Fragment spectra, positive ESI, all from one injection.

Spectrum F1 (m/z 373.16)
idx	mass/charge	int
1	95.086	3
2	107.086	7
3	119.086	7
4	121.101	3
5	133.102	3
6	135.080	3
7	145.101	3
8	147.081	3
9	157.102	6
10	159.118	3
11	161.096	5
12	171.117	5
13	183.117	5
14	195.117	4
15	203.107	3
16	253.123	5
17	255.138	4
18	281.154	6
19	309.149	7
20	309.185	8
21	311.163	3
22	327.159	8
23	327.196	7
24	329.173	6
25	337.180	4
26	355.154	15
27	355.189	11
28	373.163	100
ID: Low-mass fragments fit 171.117 C13H15+, 135.080 C9H11O+, 133.102 C10H13+, 121.101 C9H13+, 119.086 C9H11+, 107.086 C8H11+, 95.086 C7H11+. No confident formula. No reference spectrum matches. It comes off at 7.0 min.

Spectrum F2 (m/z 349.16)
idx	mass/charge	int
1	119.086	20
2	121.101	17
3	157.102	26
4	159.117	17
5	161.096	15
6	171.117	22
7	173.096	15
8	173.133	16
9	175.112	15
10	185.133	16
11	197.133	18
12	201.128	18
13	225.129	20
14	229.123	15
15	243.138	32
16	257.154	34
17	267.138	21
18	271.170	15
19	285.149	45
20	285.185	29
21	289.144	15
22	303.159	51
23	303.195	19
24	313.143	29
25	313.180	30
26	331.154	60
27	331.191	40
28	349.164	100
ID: Probably not a sample metabolite as such: calcium adduct ion, CaC14H31NO4S+. Confidence 0.56. It comes off at 7.0 min.

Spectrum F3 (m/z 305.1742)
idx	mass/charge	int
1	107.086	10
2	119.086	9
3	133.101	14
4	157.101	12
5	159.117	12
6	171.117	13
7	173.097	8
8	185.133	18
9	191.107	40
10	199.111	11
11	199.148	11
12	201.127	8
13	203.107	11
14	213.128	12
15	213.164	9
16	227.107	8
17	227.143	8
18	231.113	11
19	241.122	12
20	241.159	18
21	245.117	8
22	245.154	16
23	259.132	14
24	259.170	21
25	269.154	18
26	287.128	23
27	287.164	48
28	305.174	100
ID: Low-mass fragments fit 171.117 C13H15+, 159.117 C12H15+, 133.101 C10H13+, 119.086 C9H11+, 107.086 C8H11+. No confident formula. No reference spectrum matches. It comes off at 7.1 min.

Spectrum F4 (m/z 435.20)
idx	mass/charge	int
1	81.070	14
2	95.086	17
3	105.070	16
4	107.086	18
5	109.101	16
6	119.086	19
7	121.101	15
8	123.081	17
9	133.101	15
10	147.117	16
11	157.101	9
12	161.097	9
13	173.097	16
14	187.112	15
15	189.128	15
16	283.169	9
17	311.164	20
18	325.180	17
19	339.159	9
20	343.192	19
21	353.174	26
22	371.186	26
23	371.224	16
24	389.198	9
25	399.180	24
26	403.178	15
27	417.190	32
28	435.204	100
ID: Low-mass fragments fit 147.117 C11H15+, 133.101 C10H13+, 123.081 C8H11O+, 121.101 C9H13+, 119.086 C9H11+, 109.101 C8H13+, 107.086 C8H11+, 105.070 C8H9+, 95.086 C7H11+, 81.070 C6H9+. No confident formula. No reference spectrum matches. It comes off at 7.1 min.

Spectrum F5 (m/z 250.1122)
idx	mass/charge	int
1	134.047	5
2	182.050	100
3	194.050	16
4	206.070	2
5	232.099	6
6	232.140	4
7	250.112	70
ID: No confident formula. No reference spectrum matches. It comes off at 7.1 min.

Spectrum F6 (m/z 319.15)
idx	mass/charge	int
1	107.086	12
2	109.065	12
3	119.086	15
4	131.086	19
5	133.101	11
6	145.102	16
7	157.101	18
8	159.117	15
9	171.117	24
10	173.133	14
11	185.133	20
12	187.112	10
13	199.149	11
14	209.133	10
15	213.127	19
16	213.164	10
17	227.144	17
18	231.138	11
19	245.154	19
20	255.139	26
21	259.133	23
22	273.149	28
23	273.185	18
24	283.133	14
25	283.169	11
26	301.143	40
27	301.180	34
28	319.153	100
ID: Low-mass fragments fit 159.117 C12H15+, 133.101 C10H13+, 131.086 C10H11+, 119.086 C9H11+, 109.065 C7H9O+, 107.086 C8H11+. No confident formula. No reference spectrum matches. It comes off at 7.1 min.

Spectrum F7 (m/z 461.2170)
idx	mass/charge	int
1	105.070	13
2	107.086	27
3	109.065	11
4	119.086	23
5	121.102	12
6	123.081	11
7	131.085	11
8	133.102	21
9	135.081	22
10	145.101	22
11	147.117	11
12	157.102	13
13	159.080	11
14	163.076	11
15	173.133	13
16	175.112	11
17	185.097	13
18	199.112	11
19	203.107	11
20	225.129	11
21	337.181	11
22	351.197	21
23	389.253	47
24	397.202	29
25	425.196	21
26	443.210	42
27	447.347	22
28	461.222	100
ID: Low-mass fragments fit 147.117 C11H15+, 135.081 C9H11O+, 133.102 C10H13+, 131.085 C10H11+, 123.081 C8H11O+, 121.102 C9H13+, 119.086 C9H11+, 109.065 C7H9O+, 107.086 C8H11+, 105.070 C8H9+. No confident formula. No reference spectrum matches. It comes off at 7.1 min.

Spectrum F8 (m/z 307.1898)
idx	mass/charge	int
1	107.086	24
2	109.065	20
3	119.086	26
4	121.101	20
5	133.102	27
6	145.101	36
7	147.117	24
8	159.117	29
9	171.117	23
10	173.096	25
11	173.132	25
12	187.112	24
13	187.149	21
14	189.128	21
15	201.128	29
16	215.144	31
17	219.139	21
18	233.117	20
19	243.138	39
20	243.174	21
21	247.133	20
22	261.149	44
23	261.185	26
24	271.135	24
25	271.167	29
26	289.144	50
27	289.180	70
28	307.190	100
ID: Low-mass fragments fit 173.132 C13H17+, 171.117 C13H15+, 159.117 C12H15+, 147.117 C11H15+, 133.102 C10H13+, 121.101 C9H13+, 119.086 C9H11+, 109.065 C7H9O+, 107.086 C8H11+. No confident formula. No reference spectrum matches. It comes off at 7.2 min.

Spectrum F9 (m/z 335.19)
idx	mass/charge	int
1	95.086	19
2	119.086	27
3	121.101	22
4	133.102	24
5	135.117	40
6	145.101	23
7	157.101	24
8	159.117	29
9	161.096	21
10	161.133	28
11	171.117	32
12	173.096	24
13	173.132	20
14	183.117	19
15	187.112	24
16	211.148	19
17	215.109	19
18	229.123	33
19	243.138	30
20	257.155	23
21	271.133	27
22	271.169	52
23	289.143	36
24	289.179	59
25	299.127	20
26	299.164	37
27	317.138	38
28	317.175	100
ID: Probably not a sample metabolite as such: calcium adduct ion, CaC18H31O3+. Confidence 0.65. It comes off at 7.2 min.

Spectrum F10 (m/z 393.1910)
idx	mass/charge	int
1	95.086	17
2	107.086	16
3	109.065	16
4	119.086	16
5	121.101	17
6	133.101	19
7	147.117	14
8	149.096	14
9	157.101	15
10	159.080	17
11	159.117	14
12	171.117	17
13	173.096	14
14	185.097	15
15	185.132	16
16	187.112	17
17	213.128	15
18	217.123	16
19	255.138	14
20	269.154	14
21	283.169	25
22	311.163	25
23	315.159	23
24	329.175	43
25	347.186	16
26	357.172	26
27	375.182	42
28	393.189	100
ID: Low-mass fragments fit 171.117 C13H15+, 159.117 C12H15+, 149.096 C10H13O+, 147.117 C11H15+, 133.101 C10H13+, 121.101 C9H13+, 119.086 C9H11+, 109.065 C7H9O+, 107.086 C8H11+, 95.086 C7H11+. No confident formula. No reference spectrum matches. It comes off at 7.2 min.

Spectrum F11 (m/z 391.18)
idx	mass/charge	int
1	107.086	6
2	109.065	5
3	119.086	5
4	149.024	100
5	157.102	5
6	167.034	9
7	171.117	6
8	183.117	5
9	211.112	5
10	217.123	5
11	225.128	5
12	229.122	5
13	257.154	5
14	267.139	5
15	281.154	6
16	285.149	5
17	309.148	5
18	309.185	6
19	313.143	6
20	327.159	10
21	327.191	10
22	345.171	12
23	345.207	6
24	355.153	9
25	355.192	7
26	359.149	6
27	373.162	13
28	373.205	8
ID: Probably not a sample metabolite as such: calcium adduct ion, CaC17H34NO4Cl+. Confidence 0.56. It comes off at 7.2 min.

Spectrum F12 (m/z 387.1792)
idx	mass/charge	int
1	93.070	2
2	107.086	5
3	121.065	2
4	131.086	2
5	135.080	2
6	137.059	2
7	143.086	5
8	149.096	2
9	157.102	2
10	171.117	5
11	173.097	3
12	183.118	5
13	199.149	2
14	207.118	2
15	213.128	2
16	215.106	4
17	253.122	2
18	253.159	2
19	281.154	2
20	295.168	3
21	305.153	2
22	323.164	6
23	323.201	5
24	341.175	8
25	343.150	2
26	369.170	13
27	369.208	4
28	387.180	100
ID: Low-mass fragments fit 171.117 C13H15+, 149.096 C10H13O+, 143.086 C11H11+, 135.080 C9H11O+, 131.086 C10H11+, 121.065 C8H9O+, 107.086 C8H11+, 93.070 C7H9+. No confident formula. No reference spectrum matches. It comes off at 7.2 min.

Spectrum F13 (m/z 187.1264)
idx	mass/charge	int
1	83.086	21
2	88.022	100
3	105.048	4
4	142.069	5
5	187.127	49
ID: Low-mass fragments fit 83.086 C6H11+. No confident formula. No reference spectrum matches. It comes off at 7.2 min.

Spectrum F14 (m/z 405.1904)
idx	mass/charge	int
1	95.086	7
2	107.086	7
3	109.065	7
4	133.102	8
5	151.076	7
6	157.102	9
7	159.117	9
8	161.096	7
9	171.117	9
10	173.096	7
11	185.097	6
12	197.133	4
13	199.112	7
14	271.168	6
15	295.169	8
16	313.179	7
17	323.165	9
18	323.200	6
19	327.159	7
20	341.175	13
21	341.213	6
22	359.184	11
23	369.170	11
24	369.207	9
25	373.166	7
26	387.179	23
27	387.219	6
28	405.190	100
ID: Low-mass fragments fit 171.117 C13H15+, 159.117 C12H15+, 151.076 C9H11O2+, 133.102 C10H13+, 109.065 C7H9O+, 107.086 C8H11+, 95.086 C7H11+. No confident formula. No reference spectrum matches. It comes off at 7.2 min.

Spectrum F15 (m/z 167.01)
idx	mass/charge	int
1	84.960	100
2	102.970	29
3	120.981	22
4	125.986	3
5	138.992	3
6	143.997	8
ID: Probably not a sample metabolite as such: calcium adduct ion, CaC3H8N2O2Na+. Confidence 0.86. It comes off at 7.3 min.

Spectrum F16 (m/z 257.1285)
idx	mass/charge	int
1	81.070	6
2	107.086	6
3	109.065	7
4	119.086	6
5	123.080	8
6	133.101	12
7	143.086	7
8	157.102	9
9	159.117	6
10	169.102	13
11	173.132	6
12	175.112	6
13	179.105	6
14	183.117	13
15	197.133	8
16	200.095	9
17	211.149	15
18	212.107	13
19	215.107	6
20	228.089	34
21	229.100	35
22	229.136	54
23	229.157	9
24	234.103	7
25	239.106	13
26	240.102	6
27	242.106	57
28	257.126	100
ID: Low-mass fragments fit 173.132 C13H17+, 169.102 C13H13+, 159.117 C12H15+, 133.101 C10H13+, 119.086 C9H11+, 109.065 C7H9O+, 107.086 C8H11+, 81.070 C6H9+. No confident formula. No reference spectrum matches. It comes off at 7.3 min.

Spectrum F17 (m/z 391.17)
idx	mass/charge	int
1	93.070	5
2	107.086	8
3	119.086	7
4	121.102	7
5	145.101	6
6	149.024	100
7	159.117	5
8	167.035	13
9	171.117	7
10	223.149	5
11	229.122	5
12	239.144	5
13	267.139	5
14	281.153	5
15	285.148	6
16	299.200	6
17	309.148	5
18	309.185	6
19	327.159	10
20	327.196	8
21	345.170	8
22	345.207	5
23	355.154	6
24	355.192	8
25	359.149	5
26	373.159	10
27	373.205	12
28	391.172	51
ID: Probably not a sample metabolite as such: calcium adduct ion, CaC16H33NO5S+. Confidence 0.53. It comes off at 7.3 min.

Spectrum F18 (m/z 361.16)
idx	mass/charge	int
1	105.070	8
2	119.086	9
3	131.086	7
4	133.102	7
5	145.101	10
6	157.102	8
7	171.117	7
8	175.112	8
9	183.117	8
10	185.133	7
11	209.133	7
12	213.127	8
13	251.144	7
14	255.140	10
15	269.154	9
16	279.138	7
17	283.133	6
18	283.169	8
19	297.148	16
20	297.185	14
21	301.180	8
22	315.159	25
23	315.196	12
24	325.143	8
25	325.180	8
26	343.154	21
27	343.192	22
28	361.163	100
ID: Low-mass fragments fit 171.117 C13H15+, 133.102 C10H13+, 131.086 C10H11+, 119.086 C9H11+, 105.070 C8H9+. No confident formula. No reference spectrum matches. It comes off at 7.3 min.

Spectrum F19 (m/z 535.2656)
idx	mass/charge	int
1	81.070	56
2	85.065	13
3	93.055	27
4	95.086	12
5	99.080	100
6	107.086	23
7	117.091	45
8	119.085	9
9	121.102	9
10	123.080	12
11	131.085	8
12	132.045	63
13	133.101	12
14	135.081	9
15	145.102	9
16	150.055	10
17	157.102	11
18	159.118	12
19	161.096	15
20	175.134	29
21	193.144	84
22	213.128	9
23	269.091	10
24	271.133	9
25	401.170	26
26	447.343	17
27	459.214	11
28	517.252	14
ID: Low-mass fragments fit 135.081 C9H11O+, 133.101 C10H13+, 131.085 C10H11+, 123.080 C8H11O+, 121.102 C9H13+, 119.085 C9H11+, 117.091 C6H13O2+, 107.086 C8H11+, 99.080 C6H11O+, 95.086 C7H11+, 93.055 C3H9O3+, 85.065 C5H9O+, 81.070 C6H9+. No confident formula. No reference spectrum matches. It comes off at 7.3 min.

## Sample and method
Source given for the study: environmental samples
MS platform: Q Exactive
Preparation in this study: Seawater extracted by PPL solid-phase extraction, eluted with 100% methanol; reverse-phase C18 LC-MS/MS on a Q Exactive in positive electrospray mode.
Study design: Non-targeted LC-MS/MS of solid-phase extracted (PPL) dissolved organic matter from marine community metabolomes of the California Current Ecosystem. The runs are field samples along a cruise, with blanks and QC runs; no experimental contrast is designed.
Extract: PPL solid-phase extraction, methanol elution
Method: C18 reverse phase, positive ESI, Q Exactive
Material: seawater dissolved organic matter
Data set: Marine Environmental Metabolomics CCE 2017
